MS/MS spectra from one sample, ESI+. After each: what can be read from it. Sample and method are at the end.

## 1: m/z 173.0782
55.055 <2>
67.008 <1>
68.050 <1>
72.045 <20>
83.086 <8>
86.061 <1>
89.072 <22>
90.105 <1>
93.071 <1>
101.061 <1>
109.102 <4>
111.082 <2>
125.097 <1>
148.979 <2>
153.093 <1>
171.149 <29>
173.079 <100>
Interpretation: Ion formula C6H14NaO4+; adduct and structure open. Another ion of the same compound would help confirm this. It comes off at 350 s.

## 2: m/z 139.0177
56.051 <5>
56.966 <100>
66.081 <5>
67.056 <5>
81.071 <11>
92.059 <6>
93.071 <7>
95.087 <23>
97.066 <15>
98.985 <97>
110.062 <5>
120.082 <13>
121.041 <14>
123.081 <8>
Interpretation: Probably not a sample metabolite as such: calcium adduct ion, CaC4H7N2O+. This scan alone may not settle the call. It comes off at 352 s.

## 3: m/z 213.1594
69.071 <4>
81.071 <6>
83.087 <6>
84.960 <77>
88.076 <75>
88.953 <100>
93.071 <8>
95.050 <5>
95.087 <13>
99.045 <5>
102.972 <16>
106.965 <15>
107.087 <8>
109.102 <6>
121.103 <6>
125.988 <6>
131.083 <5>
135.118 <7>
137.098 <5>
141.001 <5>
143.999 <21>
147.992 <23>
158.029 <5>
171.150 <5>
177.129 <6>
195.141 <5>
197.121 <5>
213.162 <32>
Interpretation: Tentative composition C11H21N2O2+. The call may need more than this one scan. Some main peaks are unassigned, so the spectrum may be mixed. It comes off at 348 s.

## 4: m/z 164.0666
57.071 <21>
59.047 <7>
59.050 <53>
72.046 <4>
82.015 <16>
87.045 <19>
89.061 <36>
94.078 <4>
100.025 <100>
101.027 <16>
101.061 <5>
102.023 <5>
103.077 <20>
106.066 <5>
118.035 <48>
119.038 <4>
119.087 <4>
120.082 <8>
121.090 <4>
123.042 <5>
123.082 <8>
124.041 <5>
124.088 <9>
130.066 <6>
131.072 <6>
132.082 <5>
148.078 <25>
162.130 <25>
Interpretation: Probably not a sample metabolite as such: magnesium adduct ion, MgC6H10N3O+. This scan alone may not settle the call. It comes off at 356 s.

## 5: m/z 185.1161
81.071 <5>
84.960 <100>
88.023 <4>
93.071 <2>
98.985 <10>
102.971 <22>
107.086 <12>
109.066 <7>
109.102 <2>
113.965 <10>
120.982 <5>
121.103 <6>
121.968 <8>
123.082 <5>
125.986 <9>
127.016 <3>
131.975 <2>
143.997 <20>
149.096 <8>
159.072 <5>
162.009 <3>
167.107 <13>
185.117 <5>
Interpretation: Neutral losses: H2O to 167.107. Small ions: 109.066 C7H9O+, 107.086 C8H11+. It comes off at 350 s.

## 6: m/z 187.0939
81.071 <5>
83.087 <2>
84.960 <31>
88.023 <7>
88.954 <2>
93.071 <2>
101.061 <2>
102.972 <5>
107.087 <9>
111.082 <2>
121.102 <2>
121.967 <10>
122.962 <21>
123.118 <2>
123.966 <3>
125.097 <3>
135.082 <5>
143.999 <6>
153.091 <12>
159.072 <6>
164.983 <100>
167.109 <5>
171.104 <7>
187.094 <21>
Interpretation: Unknown. It comes off at 358 s.

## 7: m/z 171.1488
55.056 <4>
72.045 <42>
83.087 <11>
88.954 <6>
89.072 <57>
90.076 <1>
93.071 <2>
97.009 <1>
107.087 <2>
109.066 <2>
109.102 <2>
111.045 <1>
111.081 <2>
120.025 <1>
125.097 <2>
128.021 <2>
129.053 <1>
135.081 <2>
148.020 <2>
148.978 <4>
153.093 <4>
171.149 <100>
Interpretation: [M+H]+ of C9H18N2O; best candidate, uncertain: 3-Cyclohexyl-1,1-dimethylurea, CN(C)C(=O)NC1CCCCC1. It comes off at 352 s.
Possible structures for C9H18N2O [M+H]+ (probability): 3-Cyclohexyl-1,1-dimethylurea, CN(C)C(=O)NC1CCCCC1: 0.64; none of these: 0.36
Peak formulas, by exact mass: 55.056 C4H7+; 72.045 C3H6NO+ (loss of C6H13N); 83.087 C6H11+ (loss of C3H8N2O); 89.072 C3H9N2O+ (loss of C6H10); 125.097 C8H13O+ (loss of CH6N2); 171.149 precursor

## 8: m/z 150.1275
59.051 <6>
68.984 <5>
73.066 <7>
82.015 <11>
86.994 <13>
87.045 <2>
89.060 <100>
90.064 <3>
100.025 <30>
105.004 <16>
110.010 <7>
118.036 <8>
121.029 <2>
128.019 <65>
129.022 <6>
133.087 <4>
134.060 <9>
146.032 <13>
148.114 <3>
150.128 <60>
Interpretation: Tentative composition C10H16N+. The call may need more than this one scan. Some main peaks are unassigned, so the spectrum may be mixed. It comes off at 349 s.

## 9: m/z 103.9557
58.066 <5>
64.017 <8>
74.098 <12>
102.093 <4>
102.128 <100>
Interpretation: No confident match or formula. It comes off at 349 s.

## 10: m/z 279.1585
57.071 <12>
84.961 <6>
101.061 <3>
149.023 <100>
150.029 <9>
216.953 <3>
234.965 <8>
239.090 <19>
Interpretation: Ranked ion formulas (unconfirmed): C16H23O4+, score 0.59. Top candidate: [M+H]+ of C16H22O4. Assuming C16H23O4+: fragment formulas: 149.023 C8H5O3+, 57.071 C4H9+. It comes off at 354 s.

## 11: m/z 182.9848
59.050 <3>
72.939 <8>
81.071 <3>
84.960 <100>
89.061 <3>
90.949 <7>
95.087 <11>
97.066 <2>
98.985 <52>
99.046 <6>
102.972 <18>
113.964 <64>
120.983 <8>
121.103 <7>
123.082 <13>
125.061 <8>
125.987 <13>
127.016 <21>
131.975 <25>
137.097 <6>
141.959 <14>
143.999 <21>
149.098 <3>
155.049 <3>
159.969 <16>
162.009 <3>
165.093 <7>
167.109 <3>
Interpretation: Unassigned. It comes off at 354 s.

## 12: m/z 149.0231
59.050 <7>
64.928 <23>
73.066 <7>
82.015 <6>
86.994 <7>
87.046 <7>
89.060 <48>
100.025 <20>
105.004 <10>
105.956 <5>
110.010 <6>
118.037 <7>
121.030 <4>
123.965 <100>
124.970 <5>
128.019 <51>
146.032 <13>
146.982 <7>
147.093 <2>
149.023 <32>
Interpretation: Tentative composition C8H5O3+. May be an in-source fragment. Some main peaks are unassigned, so the spectrum may be mixed. It comes off at 349 s.

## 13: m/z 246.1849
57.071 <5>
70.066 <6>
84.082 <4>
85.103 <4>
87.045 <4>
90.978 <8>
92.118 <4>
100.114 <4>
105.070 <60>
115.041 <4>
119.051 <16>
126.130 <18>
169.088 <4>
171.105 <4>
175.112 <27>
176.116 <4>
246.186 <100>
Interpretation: [M+H]+ of C16H23NO, probably Pyrovalerone, CCCC(C(=O)c1ccc(C)cc1)N1CCCC1. It comes off at 351 s.
Possible structures for C16H23NO [M+H]+ (probability): Pyrovalerone, CCCC(C(=O)c1ccc(C)cc1)N1CCCC1: 0.88; none of these: 0.12
Peak formulas, by exact mass: 57.071 C4H9+; 70.066 C4H8N+ pyrrolinium (proline/pyrrolidine immonium); 84.082 C5H10N+; 85.103 C6H13+; 100.114 C6H14N+; 105.070 C8H9+; 119.051 C8H7O+; 126.130 C8H16N+; 175.112 C12H15O+ (loss of C4H9N); 246.186 precursor

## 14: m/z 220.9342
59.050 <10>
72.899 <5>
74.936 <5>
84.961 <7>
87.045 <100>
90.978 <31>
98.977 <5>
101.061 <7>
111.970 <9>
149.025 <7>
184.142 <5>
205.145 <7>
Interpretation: Not annotated. It comes off at 349 s.

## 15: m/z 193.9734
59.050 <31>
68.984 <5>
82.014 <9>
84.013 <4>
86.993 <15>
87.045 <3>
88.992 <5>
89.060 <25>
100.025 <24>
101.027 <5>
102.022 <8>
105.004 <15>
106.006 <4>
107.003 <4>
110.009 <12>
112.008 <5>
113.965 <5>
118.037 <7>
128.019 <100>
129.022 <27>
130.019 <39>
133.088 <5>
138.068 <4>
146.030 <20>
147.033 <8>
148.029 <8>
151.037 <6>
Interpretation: Unknown. It comes off at 352 s.

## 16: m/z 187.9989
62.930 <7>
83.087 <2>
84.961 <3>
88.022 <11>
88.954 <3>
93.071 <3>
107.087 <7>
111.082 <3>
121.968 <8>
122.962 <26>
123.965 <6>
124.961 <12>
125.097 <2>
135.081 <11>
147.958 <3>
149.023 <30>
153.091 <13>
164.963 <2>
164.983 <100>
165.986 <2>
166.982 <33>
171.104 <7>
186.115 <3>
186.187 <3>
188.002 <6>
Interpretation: Likely inorganic or metal-containing ion. It comes off at 355 s.

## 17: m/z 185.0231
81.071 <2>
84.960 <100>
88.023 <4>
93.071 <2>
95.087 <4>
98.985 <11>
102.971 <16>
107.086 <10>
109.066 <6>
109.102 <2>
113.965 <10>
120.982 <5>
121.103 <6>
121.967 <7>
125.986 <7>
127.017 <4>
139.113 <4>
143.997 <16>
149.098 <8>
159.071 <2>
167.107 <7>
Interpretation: Probably not a sample metabolite as such: calcium adduct ion, CaC6H8N3Na+. It comes off at 353 s.

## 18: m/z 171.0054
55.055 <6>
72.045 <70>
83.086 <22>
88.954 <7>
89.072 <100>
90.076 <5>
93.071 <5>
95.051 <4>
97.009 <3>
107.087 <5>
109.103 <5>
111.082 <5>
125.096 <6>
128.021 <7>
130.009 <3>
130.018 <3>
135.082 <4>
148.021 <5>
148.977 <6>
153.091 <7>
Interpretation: No annotation. It comes off at 351 s.

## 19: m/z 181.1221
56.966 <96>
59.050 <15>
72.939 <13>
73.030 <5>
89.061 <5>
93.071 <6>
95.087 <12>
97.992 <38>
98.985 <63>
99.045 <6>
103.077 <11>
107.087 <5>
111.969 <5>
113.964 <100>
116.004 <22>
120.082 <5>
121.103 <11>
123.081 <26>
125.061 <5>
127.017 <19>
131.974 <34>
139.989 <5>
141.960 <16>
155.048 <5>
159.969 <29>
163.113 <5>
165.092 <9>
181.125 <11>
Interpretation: Likely formula C11H16O2 ([M+H]+, ion C11H17O2+). Some main peaks are unassigned, so the spectrum may be mixed. It comes off at 356 s.

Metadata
Species named by the depositors: Law enforcement seizures, Powder
Extract: methanol
Material: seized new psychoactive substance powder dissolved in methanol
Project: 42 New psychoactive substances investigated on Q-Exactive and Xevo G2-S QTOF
